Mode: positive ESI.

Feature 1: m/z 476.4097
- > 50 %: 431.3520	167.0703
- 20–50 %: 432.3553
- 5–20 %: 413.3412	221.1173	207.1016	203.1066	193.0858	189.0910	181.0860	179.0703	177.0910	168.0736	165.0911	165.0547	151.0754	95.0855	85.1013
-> Best ion formula, uncertain: C30H54NO3+. The call may need more than this one scan. (p = 0.56). Elutes at 6.6 min.
Peaks:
  85.1013 C6H13+
  95.0855 C7H11+
  151.0754 C9H11O2+
  165.0547 C9H9O3+
  165.0911 C10H13O2+
  167.0703 C9H11O3+
  177.0910 C11H13O2+
  179.0703 C10H11O3+
  181.0860 C10H13O3+
  189.0910 C12H13O2+
  193.0858 C11H13O3+
  203.1066 C13H15O2+
  207.1016 C12H15O3+
  221.1173 C13H17O3+
  413.3412 C28H45O2+ (C2H9NO lost)
  431.3520 C28H47O3+ (C2H7N lost)

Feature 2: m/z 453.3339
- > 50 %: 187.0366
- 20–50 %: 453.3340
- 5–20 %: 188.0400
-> Best ion formula, uncertain: C28H46NaO3+. (p = 0.58). Elutes at 6.6 min.
Possible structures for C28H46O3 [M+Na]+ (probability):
  Cc1c(O)cc2c(c1C=O)OC(C)(CCCC(C)CCCC(C)CCCC(C)C)CC2: 0.11
  Cc1cc(O)c(C=O)c2c1OC(C)(CCCC(C)CCCC(C)CCCC(C)C)CC2: 0.10
  CC(=O)c1c(O)ccc2c1OC(C)(CCCC(C)CCCC(C)CCCC(C)C)CC2: 0.06
  CC(=O)c1cc2c(cc1O)OC(C)(CCCC(C)CCCC(C)CCCC(C)C)CC2: 0.04
  none of these: 0.69
Peaks:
  187.0366 C9H8NaO3+
  453.3340 C28H46NaO3+ precursor

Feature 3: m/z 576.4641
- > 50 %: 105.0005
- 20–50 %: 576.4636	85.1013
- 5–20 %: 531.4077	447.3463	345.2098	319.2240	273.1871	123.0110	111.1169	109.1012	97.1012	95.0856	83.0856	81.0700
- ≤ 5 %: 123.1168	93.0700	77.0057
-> Likely formula C32H62O5S ([M+NH4]+, ion C32H66NO5S+). Likely class: Carboxylic acids and derivatives. (p = 0.79). Elutes at 6.6 min.
Possible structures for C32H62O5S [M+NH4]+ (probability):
  CCCCCCCCCCCCCCOC(=O)CCS(=O)CCC(=O)OCCCCCCCCCCCC (in silico): 0.19
  none of these: 0.81
Peaks:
  77.0057 C2H5OS+
  81.0700 C6H9+
  83.0856 C6H11+
  85.1013 C6H13+
  93.0700 C7H9+
  95.0856 C7H11+
  97.1012 C7H13+
  105.0005 C3H5O2S+
  109.1012 C8H13+
  111.1169 C8H15+
  123.0110 C3H7O3S+
  123.1168 C9H15+
  273.1871 C15H29O2S+
  531.4077 C30H59O5S+ (C2H7N lost)
  576.4636 C32H66NO5S+ precursor

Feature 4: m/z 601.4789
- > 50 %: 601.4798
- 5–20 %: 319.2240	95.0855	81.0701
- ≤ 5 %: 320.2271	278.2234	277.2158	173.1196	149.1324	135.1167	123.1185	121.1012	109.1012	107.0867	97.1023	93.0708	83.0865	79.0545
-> Best ion formula, uncertain: C36H66NaO5+. A better scan would help confirm this. (p = 0.68). Elutes at 6.6 min.
Peaks:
  79.0545 C6H7+
  81.0701 C6H9+
  83.0865 C6H11+
  93.0708 C7H9+
  95.0855 C7H11+
  97.1023 C7H13+
  109.1012 C8H13+
  121.1012 C9H13+
  135.1167 C10H15+
  149.1324 C11H17+
  319.2240 C18H32NaO3+
  601.4798 C36H66NaO5+ precursor

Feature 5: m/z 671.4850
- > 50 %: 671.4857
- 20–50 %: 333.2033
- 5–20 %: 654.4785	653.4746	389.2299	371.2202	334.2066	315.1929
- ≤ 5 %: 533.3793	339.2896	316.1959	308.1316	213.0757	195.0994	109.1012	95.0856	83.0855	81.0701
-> Likely formula C39H68O7 ([M+Na]+, ion C39H68NaO7+). (p = 0.80). Elutes at 6.6 min.
Peaks:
  81.0701 C6H9+
  83.0855 C6H11+
  95.0856 C7H11+
  109.1012 C8H13+
  195.0994 C9H16NaO3+
  213.0757 C10H13O5+
  315.1929 C18H28NaO3+
  333.2033 C18H30NaO4+
  339.2896 C21H39O3+
  371.2202 C21H32NaO4+
  533.3793 C30H54NaO6+
  653.4746 C39H66NaO6+ (H2O lost)
  671.4857 C39H68NaO7+ precursor

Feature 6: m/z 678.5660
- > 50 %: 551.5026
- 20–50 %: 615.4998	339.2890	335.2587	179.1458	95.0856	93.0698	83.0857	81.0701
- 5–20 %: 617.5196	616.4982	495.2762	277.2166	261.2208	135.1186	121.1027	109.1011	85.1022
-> Best ion formula, uncertain: C41H76NO6+. Elutes at 6.7 min.
Peaks:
  81.0701 C6H9+
  83.0857 C6H11+
  85.1022 C6H13+
  93.0698 C7H9+
  95.0856 C7H11+
  109.1011 C8H13+
  261.2208 C18H29O+
  277.2166 C18H29O2+
  335.2587 C21H35O3+
  339.2890 C21H39O3+
  551.5026 C35H67O4+
  615.4998 C39H67O5+ (C2H9NO lost)

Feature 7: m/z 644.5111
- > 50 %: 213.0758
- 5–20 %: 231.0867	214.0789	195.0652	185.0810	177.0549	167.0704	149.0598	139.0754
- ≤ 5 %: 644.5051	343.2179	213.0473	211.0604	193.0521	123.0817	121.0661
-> Likely formula C36H66O8 ([M+NH4]+, ion C36H70NO8+). (p = 0.78). Elutes at 6.7 min.
Peaks:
  139.0754 C8H11O2+
  149.0598 C9H9O2+
  167.0704 C9H11O3+
  177.0549 C10H9O3+
  185.0810 C9H13O4+
  195.0652 C10H11O4+
  213.0758 C10H13O5+
  231.0867 C10H15O6+
  644.5051 C36H70NO8+ precursor

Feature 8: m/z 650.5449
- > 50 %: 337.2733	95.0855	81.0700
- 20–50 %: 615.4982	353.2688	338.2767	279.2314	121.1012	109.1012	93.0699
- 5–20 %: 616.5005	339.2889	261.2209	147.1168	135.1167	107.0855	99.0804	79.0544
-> Fragments with one fitting formula: 147.1168 C11H15+, 135.1167 C10H15+, 121.1012 C9H13+, 109.1012 C8H13+, 107.0855 C8H11+, 95.0855 C7H11+, 93.0699 C7H9+, 81.0700 C6H9+, 79.0544 C6H7+. Formula: undetermined. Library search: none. Elutes at 6.7 min.

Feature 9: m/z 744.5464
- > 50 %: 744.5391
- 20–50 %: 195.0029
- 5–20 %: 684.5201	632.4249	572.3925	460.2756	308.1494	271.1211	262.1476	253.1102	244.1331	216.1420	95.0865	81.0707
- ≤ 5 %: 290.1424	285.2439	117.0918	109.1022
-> Fragments with one fitting formula: 117.0918 C6H13O2+, 109.1022 C8H13+, 95.0865 C7H11+, 81.0707 C6H9+. Formula: undetermined. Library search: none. Elutes at 6.7 min.

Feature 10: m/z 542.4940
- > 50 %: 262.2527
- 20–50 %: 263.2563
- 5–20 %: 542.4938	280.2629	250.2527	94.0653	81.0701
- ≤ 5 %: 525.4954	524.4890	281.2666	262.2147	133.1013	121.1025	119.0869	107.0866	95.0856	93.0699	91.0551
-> Tentatively the lipid Cer 36:4;O2 (C36H65NO3, [M+H-H2O]+). (p = 0.62). Elutes at 6.7 min.
Peaks:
  81.0701 C6H9+
  94.0653 C6H8N+
  95.0856 C7H11+
  250.2527 C17H32N+
  262.2527 C18H32N+
  280.2629 C18H34NO+
  542.4938 C36H64NO2+ precursor

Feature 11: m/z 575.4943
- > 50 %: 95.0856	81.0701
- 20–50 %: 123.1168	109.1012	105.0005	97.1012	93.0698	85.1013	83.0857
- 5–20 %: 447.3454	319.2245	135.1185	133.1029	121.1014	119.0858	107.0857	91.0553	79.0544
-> Fragments with one fitting formula: 123.1168 C9H15+, 121.1014 C9H13+, 119.0858 C9H11+, 109.1012 C8H13+, 107.0857 C8H11+, 97.1012 C7H13+, 95.0856 C7H11+, 93.0698 C7H9+, 91.0553 C7H7+, 85.1013 C6H13+, 83.0857 C6H11+, 81.0701 C6H9+, 79.0544 C6H7+. Formula: undetermined. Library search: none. Elutes at 6.6 min.

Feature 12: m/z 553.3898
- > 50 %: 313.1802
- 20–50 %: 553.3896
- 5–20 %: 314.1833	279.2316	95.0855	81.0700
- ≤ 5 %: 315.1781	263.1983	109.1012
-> Best ion formula, uncertain: C30H58NaO5S+. (p = 0.71). Elutes at 6.6 min.
Possible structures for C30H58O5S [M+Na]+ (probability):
  Didodecyl 3,3'-sulphinylbispropionate, CCCCCCCCCCCCOC(=O)CC[S+]([O-])CCC(=O)OCCCCCCCCCCCC: 0.37
  none of these: 0.63
Peaks:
  81.0700 C6H9+
  95.0855 C7H11+
  263.1983 C15H28NaO2+
  279.2316 C18H31O2+
  313.1802 C15H30NaO3S+
  553.3896 C30H58NaO5S+ precursor

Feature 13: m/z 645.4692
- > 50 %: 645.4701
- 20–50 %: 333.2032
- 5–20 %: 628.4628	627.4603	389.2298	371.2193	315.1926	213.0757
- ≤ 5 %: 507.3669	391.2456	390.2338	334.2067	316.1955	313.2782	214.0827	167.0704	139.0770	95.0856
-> Best ion formula, uncertain: C37H66NaO7+. A better scan would help confirm this. (p = 0.84). Elutes at 6.6 min.
Possible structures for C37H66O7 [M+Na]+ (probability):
  Bullatacin, CCCCCCCCCCC(O)C1CCC(C2CCC(C(O)CCCCCCCCCCC(O)CC3=CC(C)OC3=O)O2)O1: 0.18
  Squamocin, CCCCCCC(O)CCCC(O)C1CCC(C2CCC(C(O)CCCCCCCCCCCCC3=CC(C)OC3=O)O2)O1: 0.07
  Bullatacinone, CCCCCCCCCCC(O)C1CCC(C2CCC(C(O)CCCCCCCCCCC3CC(CC(C)=O)C(=O)O3)O2)O1: 0.04
  none of these: 0.71
Peaks:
  95.0856 C7H11+
  167.0704 C9H11O3+
  213.0757 C10H13O5+
  315.1926 C18H28NaO3+
  333.2032 C18H30NaO4+
  371.2193 C21H32NaO4+
  389.2298 C21H34NaO5+
  627.4603 C37H64NaO6+ (H2O lost)
  645.4701 C37H66NaO7+ precursor

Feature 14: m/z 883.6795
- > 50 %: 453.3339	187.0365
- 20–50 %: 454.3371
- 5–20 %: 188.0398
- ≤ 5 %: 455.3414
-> Likely formula C28H46O3 ([2M+Na]+, ion C56H92NaO6+). Another ion of the same compound would help confirm this. (p = 0.70). Elutes at 6.6 min.
Peaks:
  187.0365 C9H8NaO3+

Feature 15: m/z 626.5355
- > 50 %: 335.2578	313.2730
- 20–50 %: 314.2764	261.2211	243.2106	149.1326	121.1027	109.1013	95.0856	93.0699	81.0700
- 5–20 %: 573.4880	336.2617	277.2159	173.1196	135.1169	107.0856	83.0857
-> Best ion formula, uncertain: C37H72NO6+. Elutes at 6.7 min.
Peaks:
  81.0700 C6H9+
  83.0857 C6H11+
  93.0699 C7H9+
  95.0856 C7H11+
  107.0856 C8H11+
  109.1013 C8H13+
  135.1169 C10H15+
  149.1326 C11H17+
  173.1196 C12H15N+•
  243.2106 C18H27+
  261.2211 C18H29O+
  277.2159 C18H29O2+
  313.2730 C19H37O3+
  335.2578 C21H35O3+
  573.4880 C37H65O4+ (2 H2O + NH3 lost)

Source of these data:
Organism: Zea mays
Instrument: Q-Exactive
Preparation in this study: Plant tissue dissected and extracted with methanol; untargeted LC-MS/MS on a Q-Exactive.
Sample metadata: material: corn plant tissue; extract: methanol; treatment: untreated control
Dataset: Corn-Bacillus Interaction V
Keywords: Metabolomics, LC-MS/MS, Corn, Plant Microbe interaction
